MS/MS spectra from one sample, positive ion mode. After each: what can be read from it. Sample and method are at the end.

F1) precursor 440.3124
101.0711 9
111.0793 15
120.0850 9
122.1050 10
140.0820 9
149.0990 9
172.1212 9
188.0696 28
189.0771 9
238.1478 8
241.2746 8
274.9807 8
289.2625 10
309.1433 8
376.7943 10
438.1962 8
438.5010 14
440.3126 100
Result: Tentative composition C26H43NNaO3+. This ion alone may not settle the call. RT = 521 s

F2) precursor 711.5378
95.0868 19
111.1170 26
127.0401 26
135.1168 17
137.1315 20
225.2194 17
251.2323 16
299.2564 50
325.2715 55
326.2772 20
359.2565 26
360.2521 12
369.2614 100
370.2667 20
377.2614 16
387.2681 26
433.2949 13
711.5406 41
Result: By mass alone: 111.1170 C8H15+, 95.0868 C7H11+. RT = 605 s

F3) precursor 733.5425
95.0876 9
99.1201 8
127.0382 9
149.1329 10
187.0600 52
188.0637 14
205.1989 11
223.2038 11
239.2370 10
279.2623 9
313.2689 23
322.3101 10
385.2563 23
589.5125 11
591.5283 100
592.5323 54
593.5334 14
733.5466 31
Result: Unknown. RT = 573 s

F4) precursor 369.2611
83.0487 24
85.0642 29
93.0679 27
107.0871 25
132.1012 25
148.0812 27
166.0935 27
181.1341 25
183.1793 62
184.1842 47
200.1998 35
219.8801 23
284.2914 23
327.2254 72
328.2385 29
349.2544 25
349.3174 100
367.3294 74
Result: Losses from the precursor: HF to 349.2544. By mass alone: 107.0871 C8H11+. RT = 601 s

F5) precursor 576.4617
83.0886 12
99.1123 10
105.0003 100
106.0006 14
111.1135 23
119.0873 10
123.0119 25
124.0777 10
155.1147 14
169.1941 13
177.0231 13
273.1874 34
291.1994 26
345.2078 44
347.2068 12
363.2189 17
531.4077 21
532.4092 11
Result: Likely formula C32H62O5S ([M+NH4]+, ion C32H66NO5S+). This scan alone may not settle the call. RT = 619 s.
Fragment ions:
105.0003: C3H5O2S+
123.0119: C3H7O3S+
169.1941: C12H25+
177.0231: C6H9O4S+
291.1994: C15H31O3S+
363.2189: C18H35O5S+
531.4077: C30H59O5S+ (loss of C2H7N)
532.4092: C29H58NO5S+ (loss of C3H8)

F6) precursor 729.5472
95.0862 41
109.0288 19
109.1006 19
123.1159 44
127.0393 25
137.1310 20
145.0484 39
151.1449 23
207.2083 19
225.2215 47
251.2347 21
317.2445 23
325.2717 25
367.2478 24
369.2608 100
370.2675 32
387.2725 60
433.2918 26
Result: By mass alone: 95.0862 C7H11+. Tentative formulas, best first: C48H73O5+ (score 0.19, explains 92%). RT = 605 s

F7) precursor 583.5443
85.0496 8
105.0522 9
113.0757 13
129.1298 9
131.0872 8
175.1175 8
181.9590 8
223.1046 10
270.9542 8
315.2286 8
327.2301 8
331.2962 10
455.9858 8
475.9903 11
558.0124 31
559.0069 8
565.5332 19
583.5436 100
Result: Losses from the precursor: H2O to 565.5332. RT = 532 s

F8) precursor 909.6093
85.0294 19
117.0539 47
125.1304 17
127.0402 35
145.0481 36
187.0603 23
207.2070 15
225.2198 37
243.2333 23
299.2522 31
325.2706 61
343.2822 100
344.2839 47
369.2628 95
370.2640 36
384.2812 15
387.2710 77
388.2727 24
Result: By mass alone: 117.0539 C5H9O3+, 85.0294 C4H5O2+. RT = 578 s

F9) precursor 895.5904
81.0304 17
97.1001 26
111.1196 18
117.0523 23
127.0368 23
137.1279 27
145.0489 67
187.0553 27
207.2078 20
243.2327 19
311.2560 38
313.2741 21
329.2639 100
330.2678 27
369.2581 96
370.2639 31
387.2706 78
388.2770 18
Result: By mass alone: 97.1001 C7H13+. RT = 564 s

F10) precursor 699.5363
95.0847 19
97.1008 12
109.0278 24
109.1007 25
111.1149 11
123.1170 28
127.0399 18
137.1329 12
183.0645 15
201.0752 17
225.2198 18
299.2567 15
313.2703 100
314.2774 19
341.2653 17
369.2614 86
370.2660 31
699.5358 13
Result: By mass alone: 137.1329 C10H17+, 111.1149 C8H15+, 97.1008 C7H13+. RT = 614 s

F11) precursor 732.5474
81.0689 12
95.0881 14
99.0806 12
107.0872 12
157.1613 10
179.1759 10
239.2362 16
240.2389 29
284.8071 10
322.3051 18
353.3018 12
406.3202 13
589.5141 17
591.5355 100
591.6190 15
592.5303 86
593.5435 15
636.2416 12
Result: Tentative composition C40H79NO8P+. RT = 536 s.
Fragment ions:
81.0689: C6H9+
99.0806: C6H11O+
107.0872: C8H11+
239.2362: C16H31O+
353.3018: C22H41O3+
591.5355: C38H71O4+ (loss of C2H8NO4P)
592.5303: C37H70NO4+ (loss of C3H9O4P)

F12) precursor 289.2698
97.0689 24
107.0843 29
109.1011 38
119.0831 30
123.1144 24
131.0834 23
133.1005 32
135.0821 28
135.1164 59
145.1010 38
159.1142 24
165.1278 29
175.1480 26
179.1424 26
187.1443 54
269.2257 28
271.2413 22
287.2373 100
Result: Unknown. RT = 530 s

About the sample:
Source given for the study: environmental samples
Mass spectrometer: maXis
Preparation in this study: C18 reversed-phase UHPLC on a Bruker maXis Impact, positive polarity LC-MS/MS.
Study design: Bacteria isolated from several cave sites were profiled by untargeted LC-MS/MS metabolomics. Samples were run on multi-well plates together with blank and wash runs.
Material: bacterial isolate
Setting: cave
Study: Cave Bacteria Metabolic Profiling
